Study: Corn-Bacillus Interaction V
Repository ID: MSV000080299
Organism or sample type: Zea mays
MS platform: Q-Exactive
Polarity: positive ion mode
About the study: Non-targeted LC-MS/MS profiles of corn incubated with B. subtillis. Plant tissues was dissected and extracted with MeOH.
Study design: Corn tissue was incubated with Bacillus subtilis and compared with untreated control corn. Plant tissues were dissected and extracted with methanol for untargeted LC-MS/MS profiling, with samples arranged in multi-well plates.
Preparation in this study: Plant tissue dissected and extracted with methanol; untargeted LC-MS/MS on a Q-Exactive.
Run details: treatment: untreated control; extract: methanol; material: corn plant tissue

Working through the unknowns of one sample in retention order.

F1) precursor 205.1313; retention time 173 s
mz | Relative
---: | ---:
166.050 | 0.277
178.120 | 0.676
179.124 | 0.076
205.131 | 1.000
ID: Tentative composition C10H18N2NaO+. Estimated probability 0.64.
Peak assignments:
- 205.131 C10H18N2NaO+ precursor
- 178.120 C9H17NNaO+ (loss of HCN)

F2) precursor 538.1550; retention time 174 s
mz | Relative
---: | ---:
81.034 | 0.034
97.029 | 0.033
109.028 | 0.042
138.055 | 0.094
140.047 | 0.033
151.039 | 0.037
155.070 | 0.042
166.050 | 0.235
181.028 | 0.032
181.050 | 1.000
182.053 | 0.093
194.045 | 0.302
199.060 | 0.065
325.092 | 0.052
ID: Likely formula C24H27NO13 ([M+H]+, ion C24H28NO13+). Estimated probability 0.86.
Peak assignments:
- 325.092 C15H17O8+
- 199.060 C9H11O5+
- 194.045 C9H8NO4+
- 181.050 C9H9O4+
- 166.050 C8H8NO3+
- 155.070 C8H11O3+
- 138.055 C7H8NO2+
- 109.028 C6H5O2+

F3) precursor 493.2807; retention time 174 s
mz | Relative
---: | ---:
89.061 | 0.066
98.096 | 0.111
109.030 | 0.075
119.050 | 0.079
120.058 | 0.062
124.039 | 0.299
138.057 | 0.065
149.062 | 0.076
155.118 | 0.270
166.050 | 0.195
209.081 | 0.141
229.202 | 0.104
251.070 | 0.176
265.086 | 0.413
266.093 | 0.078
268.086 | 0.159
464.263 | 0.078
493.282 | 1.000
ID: [M+H]+ of C28H36N4O4; a weak lead is O=C1C2c3cc(ccc3OC2c2ccc(O)cc2)C2CC(O)=NCCCN1CCCCNCCCN2 or something close to it. Likely class: 2-arylbenzofuran flavonoids. A better scan would help confirm this. Estimated probability 0.51.
Possible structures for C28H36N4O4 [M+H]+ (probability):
- O=C1C2c3cc(ccc3OC2c2ccc(O)cc2)C2CC(O)=NCCCN1CCCCNCCCN2 (0.30)
- O=C1CC2NCCCCNCCCN(CCCN1)C(=O)C1c3cc2ccc3OC1c1ccc(O)cc1 (0.07)
- O=C1CC2NCCCNCCCCN(CCCN1)C(=O)C=Cc1ccc(O)c(c1)Oc1ccc2cc1 (0.06)
- O=C1CC2NCCCNCCCCN(CCCN1)C(=O)C1c3c(cccc32)OC1c1ccc(O)cc1 (0.05)
- none of these (0.52)
Peak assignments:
- 493.282 C28H37N4O4+ precursor
- 268.086 C18H10N3+
- 266.093 C15H12N3O2+
- 265.086 C17H13O3+
- 251.070 C16H11O3+
- 229.202 C11H25N4O+
- 209.081 C11H13O4+
- 166.050 C8H8NO3+
- 155.118 C8H15N2O+
- 124.039 C6H6NO2+
- 98.096 C6H12N+

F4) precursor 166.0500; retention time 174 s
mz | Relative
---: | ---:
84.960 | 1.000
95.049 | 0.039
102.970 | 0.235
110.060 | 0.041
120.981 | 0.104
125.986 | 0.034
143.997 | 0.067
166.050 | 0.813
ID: Probably not a sample metabolite as such: calcium adduct ion, CaC2H12N3O3+. Estimated probability 0.59.

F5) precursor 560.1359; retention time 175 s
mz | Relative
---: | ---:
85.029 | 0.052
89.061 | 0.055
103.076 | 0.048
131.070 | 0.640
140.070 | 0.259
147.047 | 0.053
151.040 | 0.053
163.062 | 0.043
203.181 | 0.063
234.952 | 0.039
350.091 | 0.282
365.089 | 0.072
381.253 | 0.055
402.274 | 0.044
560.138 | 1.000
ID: Likely formula C24H27NO13 ([M+Na]+, ion C24H27NNaO13+). This ion alone may not settle the call. Estimated probability 0.81.
Peak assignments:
- 560.138 C24H27NNaO13+ precursor
- 140.070 C7H10NO2+
- 131.070 C6H11O3+
- 103.076 C5H11O2+
- 89.061 C4H9O2+
- 85.029 C4H5O2+

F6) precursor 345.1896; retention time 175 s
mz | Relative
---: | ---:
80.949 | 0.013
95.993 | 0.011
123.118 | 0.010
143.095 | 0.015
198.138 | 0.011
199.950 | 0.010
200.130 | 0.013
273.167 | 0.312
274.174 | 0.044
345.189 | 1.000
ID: Likely formula C15H30O7 ([M+Na]+, ion C15H30NaO7+). Estimated probability 0.88.
Possible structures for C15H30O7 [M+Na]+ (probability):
- CCCCOCCOCCOCCOCCOCCC(=O)O (0.48)
- CC(O)COC(C)COC(C)COC(C)COCCC(=O)O (0.08)
- none of these (0.44)
Peak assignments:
- 345.189 C15H30NaO7+ precursor
- 273.167 C12H26NaO5+ (loss of C3H4O2)

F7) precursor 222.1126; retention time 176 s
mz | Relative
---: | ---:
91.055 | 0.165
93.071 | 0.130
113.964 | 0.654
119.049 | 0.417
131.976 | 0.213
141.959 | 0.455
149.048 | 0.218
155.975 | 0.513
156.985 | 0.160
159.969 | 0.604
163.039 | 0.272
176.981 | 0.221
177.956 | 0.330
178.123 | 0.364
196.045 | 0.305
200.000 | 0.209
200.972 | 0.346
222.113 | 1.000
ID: Ion formula C12H16NO3+; adduct and structure open. A better scan would help confirm this. Some main peaks are unassigned, so the spectrum may be mixed.

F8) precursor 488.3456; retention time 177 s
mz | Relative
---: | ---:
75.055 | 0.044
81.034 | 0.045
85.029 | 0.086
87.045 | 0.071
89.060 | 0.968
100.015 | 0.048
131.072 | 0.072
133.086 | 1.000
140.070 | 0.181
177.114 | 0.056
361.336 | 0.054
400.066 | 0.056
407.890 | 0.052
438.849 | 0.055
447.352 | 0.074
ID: Likely formula C22H46O10 ([M+NH4]+, ion C22H50NO10+). Likely class: Organooxygen compounds. A better scan would help confirm this. Estimated probability 0.80.
Possible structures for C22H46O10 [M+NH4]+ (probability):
- CC(C)(C)OCCOCCOCCOCCOCCOCCOCCOCCOCCO (0.28)
- CCCCOCCOCCOCCOCCOCCOCCOCCOCCOCCO (0.10)
- CCC(C)OCCOCCOCCOCCOCCOCCOCCOCCOCCO (0.06)
- CC(C)COCCOCCOCCOCCOCCOCCOCCOCCOCCO (0.03)
- none of these (0.53)
Peak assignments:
- 133.086 C6H13O3+
- 89.060 C4H9O2+
- 87.045 C4H7O2+
- 85.029 C4H5O2+
- 81.034 C5H5O+

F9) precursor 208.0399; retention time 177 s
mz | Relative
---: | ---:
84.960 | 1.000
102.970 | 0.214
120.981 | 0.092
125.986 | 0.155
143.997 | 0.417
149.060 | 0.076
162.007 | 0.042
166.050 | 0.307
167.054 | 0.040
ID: Probably not a sample metabolite as such: calcium adduct ion, CaC7H10N3O2+. A better scan would help confirm this. Estimated probability 0.78.

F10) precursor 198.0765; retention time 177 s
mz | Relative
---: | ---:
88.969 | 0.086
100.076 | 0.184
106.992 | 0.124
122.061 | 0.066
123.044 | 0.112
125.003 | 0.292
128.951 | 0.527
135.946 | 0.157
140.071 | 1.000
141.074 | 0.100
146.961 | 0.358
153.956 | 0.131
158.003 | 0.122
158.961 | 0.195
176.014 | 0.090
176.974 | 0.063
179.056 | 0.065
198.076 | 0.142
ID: Tentative composition C9H12NO4+. This spectrum alone may not be enough to confirm it. Some main peaks are unassigned, so the spectrum may be mixed.

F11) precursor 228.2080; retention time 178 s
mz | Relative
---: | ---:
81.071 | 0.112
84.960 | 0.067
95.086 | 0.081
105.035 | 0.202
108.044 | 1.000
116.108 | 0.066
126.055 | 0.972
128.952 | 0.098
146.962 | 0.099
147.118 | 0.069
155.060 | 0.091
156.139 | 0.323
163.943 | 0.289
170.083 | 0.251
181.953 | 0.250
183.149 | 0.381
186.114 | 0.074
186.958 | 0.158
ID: Tentative composition C12H26N3O+. A better scan would help confirm this. Estimated probability 0.84.
Peak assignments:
- 183.149 C10H19N2O+ (loss of C2H7N)
- 156.139 C9H18NO+ (loss of C3H8N2)
- 116.108 C6H14NO+
- 108.044 C6H6NO+
- 105.035 C7H5O+
- 95.086 C7H11+
- 81.071 C6H9+

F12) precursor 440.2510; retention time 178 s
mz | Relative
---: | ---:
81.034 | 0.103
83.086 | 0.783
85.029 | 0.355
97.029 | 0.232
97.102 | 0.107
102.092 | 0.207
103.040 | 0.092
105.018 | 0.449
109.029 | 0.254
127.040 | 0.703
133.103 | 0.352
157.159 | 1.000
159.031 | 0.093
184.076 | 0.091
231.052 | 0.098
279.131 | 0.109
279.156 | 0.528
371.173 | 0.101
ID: Tentative composition C19H38NO10+. Estimated probability 0.81.
Peak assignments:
- 184.076 C12H10NO+
- 157.159 C10H21O+
- 109.029 C6H5O2+
- 105.018 C3H5O4+
- 103.040 C4H7O3+
- 97.102 C7H13+
- 97.029 C5H5O2+
- 85.029 C4H5O2+
- 83.086 C6H11+
- 81.034 C5H5O+

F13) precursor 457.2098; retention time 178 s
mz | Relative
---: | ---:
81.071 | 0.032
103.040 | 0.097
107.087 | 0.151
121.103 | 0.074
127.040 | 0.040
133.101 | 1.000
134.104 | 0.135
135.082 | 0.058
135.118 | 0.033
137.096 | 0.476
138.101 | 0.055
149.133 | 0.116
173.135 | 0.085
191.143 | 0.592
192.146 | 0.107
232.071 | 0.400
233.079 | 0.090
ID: Tentative composition C22H33O10+. A better scan would help confirm this. Estimated probability 0.74.
Possible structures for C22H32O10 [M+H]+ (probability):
- CC1=CC(=O)CC(C)(C)C1C=CC(C)OC1OC(COC(=O)CC(=O)O)C(O)C(O)C1O (in silico) (0.12)
- none of these (0.88)
Peak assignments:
- 191.143 C13H19O+
- 149.133 C11H17+
- 137.096 C9H13O+
- 133.101 C10H13+

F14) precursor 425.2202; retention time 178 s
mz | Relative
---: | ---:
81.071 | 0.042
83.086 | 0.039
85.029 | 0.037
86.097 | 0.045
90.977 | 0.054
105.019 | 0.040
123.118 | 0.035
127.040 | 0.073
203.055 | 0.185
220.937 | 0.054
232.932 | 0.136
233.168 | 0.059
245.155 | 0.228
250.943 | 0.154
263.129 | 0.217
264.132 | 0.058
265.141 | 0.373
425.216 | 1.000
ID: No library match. No formula scored well. Mass differences fit C6H12O6 to 245.155. Small ions: 105.019 C3H5O4+, 86.097 C5H12N+, 85.029 C4H5O2+, 83.086 C6H11+, 81.071 C6H9+.

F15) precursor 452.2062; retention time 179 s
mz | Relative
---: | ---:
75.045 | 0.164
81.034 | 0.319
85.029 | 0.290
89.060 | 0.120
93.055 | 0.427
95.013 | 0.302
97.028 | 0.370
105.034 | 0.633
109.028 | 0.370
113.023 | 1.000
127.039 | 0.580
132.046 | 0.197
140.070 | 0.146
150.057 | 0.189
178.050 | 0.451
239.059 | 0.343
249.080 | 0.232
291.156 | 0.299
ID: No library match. No formula scored well. Small ions: 127.039 C6H7O3+, 113.023 C5H5O3+, 95.013 C5H3O2+, 93.055 C3H9O3+, 89.060 C4H9O2+, 85.029 C4H5O2+, 81.034 C5H5O+, 75.045 C3H7O2+.

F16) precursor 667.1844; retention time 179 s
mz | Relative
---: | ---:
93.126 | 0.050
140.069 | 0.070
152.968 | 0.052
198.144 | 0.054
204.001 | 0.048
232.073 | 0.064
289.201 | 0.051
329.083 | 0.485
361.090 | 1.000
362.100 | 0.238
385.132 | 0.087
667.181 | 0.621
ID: Likely formula C28H36O17 ([M+Na]+, ion C28H36NaO17+). Likely class: Carboxylic acids and derivatives. Estimated probability 0.75.
Peak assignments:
- 667.181 C28H36NaO17+ precursor
- 362.100 C18H18O8+•
- 361.090 C16H18NaO8+
- 329.083 C12H18NaO9+
- 289.201 C15H29O5+

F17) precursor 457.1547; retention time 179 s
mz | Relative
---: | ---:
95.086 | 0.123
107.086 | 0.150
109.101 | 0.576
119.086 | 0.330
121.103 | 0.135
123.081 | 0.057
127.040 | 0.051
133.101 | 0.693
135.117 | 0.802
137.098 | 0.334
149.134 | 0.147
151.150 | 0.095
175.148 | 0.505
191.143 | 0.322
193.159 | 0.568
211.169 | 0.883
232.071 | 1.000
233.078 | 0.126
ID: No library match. No formula scored well. Small ions: 135.117 C10H15+, 133.101 C10H13+, 123.081 C8H11O+, 119.086 C9H11+, 109.101 C8H13+, 95.086 C7H11+.

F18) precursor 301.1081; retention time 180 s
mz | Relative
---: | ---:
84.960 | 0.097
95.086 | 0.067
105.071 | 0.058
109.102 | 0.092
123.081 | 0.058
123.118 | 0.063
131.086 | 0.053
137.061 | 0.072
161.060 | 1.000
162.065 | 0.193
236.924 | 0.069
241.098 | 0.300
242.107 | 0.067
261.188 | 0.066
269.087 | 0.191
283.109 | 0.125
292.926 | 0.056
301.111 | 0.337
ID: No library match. No formula scored well. Small ions: 131.086 C10H11+, 95.086 C7H11+.

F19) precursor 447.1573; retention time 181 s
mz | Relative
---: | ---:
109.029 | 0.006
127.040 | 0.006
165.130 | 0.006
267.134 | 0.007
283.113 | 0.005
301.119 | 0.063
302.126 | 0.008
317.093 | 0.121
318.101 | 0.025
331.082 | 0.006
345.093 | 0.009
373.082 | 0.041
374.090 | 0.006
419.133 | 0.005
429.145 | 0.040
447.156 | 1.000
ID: Likely formula C20H28N2O6S ([M+Na]+, ion C20H28N2NaO6S+). A better scan would help confirm this. Estimated probability 0.71.
Peak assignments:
- 447.156 C20H28N2NaO6S+ precursor
- 429.145 C20H26N2NaO5S+ (loss of H2O)
- 373.082 C16H18N2NaO5S+ (loss of C4H10O)
- 318.101 C13H20NO6S+
- 317.093 C14H18N2NaO3S+
- 283.113 C16H20NaOS+
- 267.134 C13H19N2O4+
- 127.040 C6H7O3+
- 109.029 C6H5O2+

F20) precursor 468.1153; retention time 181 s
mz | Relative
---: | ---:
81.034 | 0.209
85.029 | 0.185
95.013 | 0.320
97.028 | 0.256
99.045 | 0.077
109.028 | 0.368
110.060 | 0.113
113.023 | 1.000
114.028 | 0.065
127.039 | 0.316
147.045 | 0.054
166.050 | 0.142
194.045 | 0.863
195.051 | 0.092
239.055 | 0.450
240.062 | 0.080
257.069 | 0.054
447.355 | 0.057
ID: Tentative composition C20H22NO12+. Estimated probability 0.58.
Possible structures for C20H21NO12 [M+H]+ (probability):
- COc1ccc2c(c1)OC(OC1OC(COC(=O)c3ccco3)C(O)C(O)C1O)C(=O)N2O (in silico) (0.14)
- none of these (0.86)
Peak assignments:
- 239.055 C11H11O6+
- 194.045 C9H8NO4+
- 166.050 C8H8NO3+
- 127.039 C6H7O3+
- 113.023 C5H5O3+
- 110.060 C6H8NO+
- 109.028 C6H5O2+
- 99.045 C5H7O2+
- 97.028 C5H5O2+
- 95.013 C5H3O2+
- 85.029 C4H5O2+
- 81.034 C5H5O+

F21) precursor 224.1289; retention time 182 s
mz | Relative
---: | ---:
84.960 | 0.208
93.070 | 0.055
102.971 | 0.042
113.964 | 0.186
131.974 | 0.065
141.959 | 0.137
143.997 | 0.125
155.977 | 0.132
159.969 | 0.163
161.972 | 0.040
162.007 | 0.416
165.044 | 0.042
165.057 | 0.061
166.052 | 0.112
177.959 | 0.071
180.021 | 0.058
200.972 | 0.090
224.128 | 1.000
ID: Tentative composition C12H18NO3+. This spectrum alone may not be enough to confirm it. Some main peaks are unassigned, so the spectrum may be mixed.

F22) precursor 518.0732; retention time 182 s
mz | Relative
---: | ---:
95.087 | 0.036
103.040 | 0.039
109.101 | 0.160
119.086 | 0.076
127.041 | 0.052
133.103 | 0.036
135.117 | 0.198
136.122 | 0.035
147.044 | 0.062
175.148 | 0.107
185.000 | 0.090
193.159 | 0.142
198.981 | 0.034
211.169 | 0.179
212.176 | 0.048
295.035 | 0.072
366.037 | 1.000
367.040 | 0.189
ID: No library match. No formula scored well. Small ions: 135.117 C10H15+, 119.086 C9H11+, 109.101 C8H13+.

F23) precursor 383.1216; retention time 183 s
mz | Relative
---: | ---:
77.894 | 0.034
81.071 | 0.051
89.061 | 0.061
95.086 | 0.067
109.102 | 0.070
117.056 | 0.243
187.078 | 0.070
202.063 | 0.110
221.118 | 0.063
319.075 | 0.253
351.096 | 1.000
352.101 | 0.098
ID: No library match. No formula scored well. Mass differences fit CH4O to 351.096. Small ions: 109.102 C8H13+, 95.086 C7H11+, 89.061 C4H9O2+, 81.071 C6H9+.

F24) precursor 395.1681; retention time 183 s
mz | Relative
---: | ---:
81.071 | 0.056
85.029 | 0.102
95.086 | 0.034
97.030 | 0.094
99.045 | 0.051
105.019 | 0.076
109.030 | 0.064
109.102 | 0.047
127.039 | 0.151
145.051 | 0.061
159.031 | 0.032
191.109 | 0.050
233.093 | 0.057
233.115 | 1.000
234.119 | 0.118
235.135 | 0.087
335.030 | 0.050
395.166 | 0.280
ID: Tentative composition C18H28NaO8+. Estimated probability 0.51.
Peak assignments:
- 395.166 C18H28NaO8+ precursor
- 233.115 C12H18NaO3+
- 127.039 C6H7O3+
- 109.102 C8H13+
- 99.045 C5H7O2+
- 85.029 C4H5O2+
- 81.071 C6H9+

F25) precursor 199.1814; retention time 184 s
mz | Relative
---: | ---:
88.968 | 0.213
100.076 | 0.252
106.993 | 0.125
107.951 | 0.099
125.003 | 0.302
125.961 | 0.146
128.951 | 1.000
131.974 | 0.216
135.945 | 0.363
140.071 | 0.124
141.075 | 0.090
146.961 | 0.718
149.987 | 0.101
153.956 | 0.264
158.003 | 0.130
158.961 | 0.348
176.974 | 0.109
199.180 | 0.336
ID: Tentative composition C11H23N2O+. This spectrum alone may not be enough to confirm it. Some main peaks are unassigned, so the spectrum may be mixed.
